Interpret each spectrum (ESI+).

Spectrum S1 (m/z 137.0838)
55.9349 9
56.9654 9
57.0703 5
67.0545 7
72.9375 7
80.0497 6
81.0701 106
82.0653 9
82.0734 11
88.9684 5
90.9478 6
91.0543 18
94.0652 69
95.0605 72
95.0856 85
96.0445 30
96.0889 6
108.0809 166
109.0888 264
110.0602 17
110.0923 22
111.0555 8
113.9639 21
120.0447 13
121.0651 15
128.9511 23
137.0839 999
Neutral losses: CO to 109.0888. Low-mass fragments fit 121.0651 C8H9O+, 110.0602 C6H8NO+, 108.0809 C7H10N+, 96.0445 C5H6NO+, 95.0856 C7H11+, 95.0605 C5H7N2+, 94.0652 C6H8N+, 91.0543 C7H7+, 81.0701 C6H9+. Eluted at 160 s.

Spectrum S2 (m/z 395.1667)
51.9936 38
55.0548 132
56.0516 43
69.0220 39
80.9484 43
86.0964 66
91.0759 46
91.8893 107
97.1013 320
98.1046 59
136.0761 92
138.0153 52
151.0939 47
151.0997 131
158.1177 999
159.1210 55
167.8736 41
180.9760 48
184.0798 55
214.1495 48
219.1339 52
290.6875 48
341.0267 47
Tentatively CCCC(C)(COC(N)=O)COC(=O)NC1OC(C(=O)O)C(O)C(O)C1O (C15H26N2O10, [M+H]+). Estimated probability 0.61. Eluted at 161 s.
Chance of each structure for C15H26N2O10 [M+H]+: CCCC(C)(COC(N)=O)COC(=O)NC1OC(C(=O)O)C(O)C(O)C1O (0.61); something else (0.39)
Fragment ions: m/z 55.0548 C4H7+; m/z 86.0964 C5H12N+; m/z 91.0759 C4H11O2+; m/z 97.1013 C7H13+; m/z 136.0761 C8H10NO+; m/z 151.0997 C9H13NO+•; m/z 158.1177 C8H16NO2+; m/z 219.1339 C9H19N2O4+

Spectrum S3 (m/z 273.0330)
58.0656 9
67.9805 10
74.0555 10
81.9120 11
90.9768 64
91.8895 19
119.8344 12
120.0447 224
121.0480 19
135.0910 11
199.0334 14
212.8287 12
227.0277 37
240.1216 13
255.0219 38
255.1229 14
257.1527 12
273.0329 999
Ion C13H9N2O3S+, likely [M+H]+ of C13H8N2O3S; structure open. Estimated probability 0.74. Eluted at 162 s.
Fragment ions: m/z 120.0447 C7H6NO+; m/z 199.0334 C11H7N2S+; m/z 227.0277 C12H7N2OS+; m/z 255.0219 C13H7N2O2S+; m/z 273.0329 precursor

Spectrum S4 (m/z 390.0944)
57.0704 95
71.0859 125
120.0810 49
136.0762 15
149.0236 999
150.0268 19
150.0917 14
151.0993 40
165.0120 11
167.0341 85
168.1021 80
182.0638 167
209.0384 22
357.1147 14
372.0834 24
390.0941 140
Ranked ion formulas (unconfirmed): C18H20N3O3S2+ (89% of fragment height); C17H16N3O8+ (81% of fragment height). The first would be C18H19N3O3S2 as [M+H]+. Under C18H20N3O3S2+: fragment formulas: 182.0638 C9H12NOS+, 168.1021 C9H14NO2+, 149.0236 C8H5O3+, 120.0810 C8H10N+, 71.0859 C5H11+, 57.0704 C4H9+. Eluted at 162 s.

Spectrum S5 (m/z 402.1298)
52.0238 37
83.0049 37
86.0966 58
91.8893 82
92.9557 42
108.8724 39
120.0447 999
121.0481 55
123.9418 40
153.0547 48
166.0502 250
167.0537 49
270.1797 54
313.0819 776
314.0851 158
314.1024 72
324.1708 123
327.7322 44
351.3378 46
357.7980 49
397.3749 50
Ion formula probably C19H20N3O7+. Another ion of the same compound would help confirm this. Estimated probability 0.52. Eluted at 163 s.
Fragment ions: m/z 86.0966 C5H12N+; m/z 120.0447 C7H6NO+; m/z 153.0547 C8H9O3+; m/z 166.0502 C8H8NO3+; m/z 313.0819 C16H13N2O5+; m/z 314.1024 C17H16NO5+

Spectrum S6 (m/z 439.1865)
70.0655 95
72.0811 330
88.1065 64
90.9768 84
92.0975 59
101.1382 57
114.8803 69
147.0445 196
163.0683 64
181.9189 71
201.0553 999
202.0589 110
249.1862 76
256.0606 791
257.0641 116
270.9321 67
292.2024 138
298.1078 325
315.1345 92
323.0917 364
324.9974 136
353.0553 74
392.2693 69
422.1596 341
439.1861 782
Ion C24H27N2O6+, likely [M+H]+ of C24H26N2O6; structure open. Estimated probability 0.83. Eluted at 165 s.
Fragment ions: m/z 70.0655 C4H8N+; m/z 72.0811 C4H10N+; m/z 147.0445 C9H7O2+; m/z 201.0553 C12H9O3+; m/z 256.0606 C14H10NO4+; m/z 298.1078 C17H16NO4+; m/z 315.1345 C17H19N2O4+; m/z 323.0917 C19H15O5+; m/z 422.1596 C24H24NO6+; m/z 439.1861 precursor

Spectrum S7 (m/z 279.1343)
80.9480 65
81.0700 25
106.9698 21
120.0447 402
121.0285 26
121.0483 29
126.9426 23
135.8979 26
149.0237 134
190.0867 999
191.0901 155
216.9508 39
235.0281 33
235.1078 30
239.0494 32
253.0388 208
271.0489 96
Ion C14H19N2O4+, likely [M+H]+ of C14H18N2O4; structure open. This scan alone may not settle the call. Estimated probability 0.74. Eluted at 167 s.
Chance of each structure for C14H18N2O4 [M+H]+: methyl 2-[[4-(2-methylpropanoylamino)benzoyl]amino]acetate, COC(=O)CNC(=O)c1ccc(NC(=O)C(C)C)cc1 (0.23); something else (0.77)
Fragment ions: m/z 120.0447 C7H6NO+; m/z 149.0237 C8H5O3+; m/z 190.0867 C11H12NO2+

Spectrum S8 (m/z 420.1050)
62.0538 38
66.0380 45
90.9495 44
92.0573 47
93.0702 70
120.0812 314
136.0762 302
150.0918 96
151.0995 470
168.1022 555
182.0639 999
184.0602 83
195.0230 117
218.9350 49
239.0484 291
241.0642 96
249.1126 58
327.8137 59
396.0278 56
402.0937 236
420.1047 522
Neutral losses: H2O to 402.0937. Ranked ion formulas (unconfirmed): C19H22N3O4S2+ (77% of fragment height). The first would be C19H21N3O4S2 as [M+H]+. Under C19H22N3O4S2+: peaks explained: 402.0937 C19H20N3O3S2+, 249.1126 C14H17O4+, 241.0642 C10H13N2O3S+, 184.0602 C8H10NO4+, 182.0639 C9H12NOS+, 168.1022 C9H14NO2+, 150.0918 C9H12NO+, 136.0762 C8H10NO+, 120.0812 C8H10N+, 93.0702 C7H9+. Eluted at 168 s.

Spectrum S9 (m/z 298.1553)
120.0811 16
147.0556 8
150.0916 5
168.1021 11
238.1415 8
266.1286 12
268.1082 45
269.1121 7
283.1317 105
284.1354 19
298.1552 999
Tentatively COc1ccc2nc(Cc3ncc(C)c(OC)c3C)[nH]c2c1 (C17H19N3O2, [M+H]+). Estimated probability 0.50. Eluted at 169 s.
Chance of each structure for C17H19N3O2 [M+H]+: COc1ccc2nc(Cc3ncc(C)c(OC)c3C)[nH]c2c1 (0.50); C=C1C(C)=C(OC)C(C)=CN1c1nc2ccc(OC)cc2[nH]1 (0.16); COc1ccc2c(c1)=NC(C)(c1ncc(C)c(OC)c1C)N=2 (0.04); something else (0.30)
Fragment ions: m/z 120.0811 C8H10N+; m/z 147.0556 C8H7N2O+; m/z 150.0916 C9H12NO+; m/z 168.1021 C9H14NO2+; m/z 266.1286 C16H16N3O+; m/z 268.1082 C15H14N3O2+; m/z 283.1317 C16H17N3O2+•; m/z 298.1552 precursor

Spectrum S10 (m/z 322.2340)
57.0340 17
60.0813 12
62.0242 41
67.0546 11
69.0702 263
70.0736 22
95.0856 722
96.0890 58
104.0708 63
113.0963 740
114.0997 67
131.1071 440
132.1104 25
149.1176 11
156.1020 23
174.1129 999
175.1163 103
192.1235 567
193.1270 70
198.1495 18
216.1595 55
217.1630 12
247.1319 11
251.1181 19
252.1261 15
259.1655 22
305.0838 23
Low-mass fragments fit 174.1129 C8H16NO3+, 131.1071 C7H15O2+, 113.0963 C7H13O+, 104.0708 C4H10NO2+, 95.0856 C7H11+, 69.0702 C5H9+. Eluted at 171 s.

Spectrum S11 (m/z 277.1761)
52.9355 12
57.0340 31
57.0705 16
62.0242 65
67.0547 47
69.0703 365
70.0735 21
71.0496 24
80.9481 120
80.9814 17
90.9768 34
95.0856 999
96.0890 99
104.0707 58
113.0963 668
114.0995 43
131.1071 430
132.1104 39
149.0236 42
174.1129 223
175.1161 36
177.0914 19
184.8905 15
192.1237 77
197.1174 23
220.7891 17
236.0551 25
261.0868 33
Tentatively CC(O)CC(C)(COC(N)=O)COC(=O)NC(C)C (C12H24N2O5, [M+H]+). Class: Carboxylic acids and derivatives. Estimated probability 0.53. Eluted at 172 s.
Chance of each structure for C12H24N2O5 [M+H]+: CC(O)CC(C)(COC(N)=O)COC(=O)NC(C)C (0.53); CCCNC(=O)OCC(C)(COC(N)=O)CC(C)O (in silico) (0.03); something else (0.44)
Fragment ions: m/z 62.0242 CH4NO2+; m/z 67.0547 C5H7+; m/z 69.0703 C5H9+; m/z 95.0856 C7H11+; m/z 104.0707 C4H10NO2+; m/z 113.0963 C7H13O+; m/z 131.1071 C7H15O2+; m/z 149.0236 C8H5O3+; m/z 174.1129 C8H16NO3+; m/z 192.1237 C8H18NO4+

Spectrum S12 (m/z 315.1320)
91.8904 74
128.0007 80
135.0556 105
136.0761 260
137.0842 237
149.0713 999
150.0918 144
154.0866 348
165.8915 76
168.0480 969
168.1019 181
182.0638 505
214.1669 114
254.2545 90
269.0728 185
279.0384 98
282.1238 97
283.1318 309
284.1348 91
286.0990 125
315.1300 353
Ion C12H24KN2O5+, likely [M+K]+ of C12H24N2O5; structure open. Class: Carboxylic acids and derivatives. Another ion of the same compound would help confirm this. Estimated probability 0.88. Eluted at 173 s.
Fragment ions: m/z 135.0556 C7H7N2O+; m/z 136.0761 C8H10NO+; m/z 137.0842 C8H11NO+•; m/z 149.0713 C8H9N2O+; m/z 150.0918 C9H12NO+; m/z 154.0866 C8H12NO2+; m/z 168.1019 C9H14NO2+; m/z 315.1300 precursor

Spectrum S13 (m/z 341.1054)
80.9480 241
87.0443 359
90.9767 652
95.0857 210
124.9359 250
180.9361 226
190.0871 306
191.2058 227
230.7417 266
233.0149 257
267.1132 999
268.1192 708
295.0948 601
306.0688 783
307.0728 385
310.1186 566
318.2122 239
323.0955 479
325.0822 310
Ion formula probably C19H18ClN2O2+. This scan alone may not settle the call. Eluted at 177 s.

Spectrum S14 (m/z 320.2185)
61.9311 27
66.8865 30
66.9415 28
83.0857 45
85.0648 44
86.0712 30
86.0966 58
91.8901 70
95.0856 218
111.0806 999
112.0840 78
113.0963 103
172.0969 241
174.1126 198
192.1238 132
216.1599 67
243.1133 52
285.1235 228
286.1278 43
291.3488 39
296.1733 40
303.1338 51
Low-mass fragments fit 174.1126 C8H16NO3+, 172.0969 C8H14NO3+, 113.0963 C7H13O+, 111.0806 C7H11O+, 95.0856 C7H11+, 86.0966 C5H12N+. Ranked ion formulas (unconfirmed): C14H30N3O5+ (65% of fragment height). Eluted at 178 s.

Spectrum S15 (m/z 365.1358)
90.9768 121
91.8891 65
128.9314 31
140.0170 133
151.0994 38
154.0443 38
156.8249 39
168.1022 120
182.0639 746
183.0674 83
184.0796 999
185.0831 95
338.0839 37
Low-mass fragments fit 168.1022 C9H14NO2+. Ranked ion formulas (unconfirmed): C18H25N2O2S2+ (59% of fragment height). Eluted at 182 s.

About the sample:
Source: Homo sapiens
MS platform: Q Exactive
Preparation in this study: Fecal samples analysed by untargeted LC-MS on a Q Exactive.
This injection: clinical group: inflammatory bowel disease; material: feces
Study: IBD Stool Samples Metabolomics
